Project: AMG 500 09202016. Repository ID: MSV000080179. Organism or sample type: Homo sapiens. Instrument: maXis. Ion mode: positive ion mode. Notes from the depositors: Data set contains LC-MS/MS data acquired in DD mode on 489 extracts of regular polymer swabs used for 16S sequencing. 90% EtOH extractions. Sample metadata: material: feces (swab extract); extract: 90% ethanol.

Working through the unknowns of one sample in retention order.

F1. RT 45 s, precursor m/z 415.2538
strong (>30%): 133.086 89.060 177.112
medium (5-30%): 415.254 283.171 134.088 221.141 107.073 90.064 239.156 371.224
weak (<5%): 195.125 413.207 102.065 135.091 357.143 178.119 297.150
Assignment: Likely Nonaethylene glycol, OCCOCCOCCOCCOCCOCCOCCOCCOCCO (C18H38O10, [M+H]+). A better scan would help confirm this. (p = 0.77).
Fragment ions: 89.060 C4H9O2+; 133.086 C6H13O3+; 177.112 C8H17O4+; 415.254 C18H39O10+ (precursor)
Possible structures for C18H38O10 [M+H]+ (probability): Nonaethylene glycol, OCCOCCOCCOCCOCCOCCOCCOCCOCCO: 0.77; COCOCOCCCOCOCCCOCOCCCOCCOCCO: 0.05; OCCOCCOCCOCC(COCCO)COCCOCCOCCO: 0.03; not listed: 0.15

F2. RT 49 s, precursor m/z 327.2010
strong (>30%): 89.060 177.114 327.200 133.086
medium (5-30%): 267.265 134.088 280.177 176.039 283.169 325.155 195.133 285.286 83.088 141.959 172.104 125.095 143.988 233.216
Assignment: Ion formula probably C14H31O8+. Class: Organooxygen compounds. Possibly formed in the source. (p = 0.88).
Fragment ions: 89.060 C4H9O2+; 133.086 C6H13O3+; 327.200 C14H31O8+ (precursor)

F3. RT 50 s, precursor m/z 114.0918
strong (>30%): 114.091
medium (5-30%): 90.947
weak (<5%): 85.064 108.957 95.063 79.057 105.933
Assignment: Ion formula probably C6H12NO+.

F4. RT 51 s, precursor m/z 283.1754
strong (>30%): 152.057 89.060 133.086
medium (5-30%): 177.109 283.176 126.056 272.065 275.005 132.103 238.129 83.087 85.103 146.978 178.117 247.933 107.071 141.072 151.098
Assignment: The ion is C12H27O7+. A better scan would help confirm this. Some main peaks are unassigned, so the spectrum may be mixed.

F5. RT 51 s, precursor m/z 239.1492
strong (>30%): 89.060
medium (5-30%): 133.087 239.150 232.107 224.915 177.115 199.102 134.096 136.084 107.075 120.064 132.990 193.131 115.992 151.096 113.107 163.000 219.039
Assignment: Tentatively pentaethylene glycol, OCCOCCOCCOCCOCCO or a related isomer (C10H22O6, [M+H]+). (p = 0.53).
Fragment ions: 89.060 C4H9O2+; 133.087 C6H13O3+; 239.150 C10H23O6+ (precursor)
Possible structures for C10H22O6 [M+H]+ (probability): pentaethylene glycol, OCCOCCOCCOCCOCCO: 0.44; not listed: 0.56

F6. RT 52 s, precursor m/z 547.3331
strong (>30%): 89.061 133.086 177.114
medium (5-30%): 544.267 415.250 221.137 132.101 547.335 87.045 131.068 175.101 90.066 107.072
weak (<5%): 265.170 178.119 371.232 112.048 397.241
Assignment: Likely dodecaethylene glycol, OCCOCCOCCOCCOCCOCCOCCOCCOCCOCCOCCOCCO (C24H50O13, [M+H]+). Class: Organooxygen compounds. A better scan would help confirm this. (p = 0.78).
Fragment ions: 87.045 C4H7O2+; 89.061 C4H9O2+; 107.072 C4H11O3+; 133.086 C6H13O3+; 177.114 C8H17O4+; 547.335 C24H51O13+ (precursor)
Possible structures for C24H50O13 [M+H]+ (probability): dodecaethylene glycol, OCCOCCOCCOCCOCCOCCOCCOCCOCCOCCOCCOCCO: 0.78; OCCOCCOCCOCCOCCOCCCCOCCOCCOCCOCCOCCOO: 0.03; not listed: 0.19

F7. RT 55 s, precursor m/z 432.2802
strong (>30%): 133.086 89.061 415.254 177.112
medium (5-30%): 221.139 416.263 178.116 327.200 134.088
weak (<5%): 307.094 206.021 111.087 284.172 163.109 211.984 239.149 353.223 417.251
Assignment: Likely Nonaethylene glycol, OCCOCCOCCOCCOCCOCCOCCOCCOCCO (C18H38O10, [M+NH4]+). Class: Organooxygen compounds. (p = 0.84).
Fragment ions: 89.061 C4H9O2+; 133.086 C6H13O3+; 221.139 C10H21O5+; 415.254 C18H39O10+
Possible structures for C18H38O10 [M+NH4]+ (probability): Nonaethylene glycol, OCCOCCOCCOCCOCCOCCOCCOCCOCCO: 0.84; not listed: 0.16

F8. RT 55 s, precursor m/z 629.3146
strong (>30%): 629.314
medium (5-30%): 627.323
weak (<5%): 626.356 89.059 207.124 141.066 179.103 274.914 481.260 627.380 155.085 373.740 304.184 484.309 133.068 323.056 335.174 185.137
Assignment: Fragments with one fitting formula: 155.085 C12H11+, 141.066 C6H9N2O2+, 89.059 C4H9O2+.
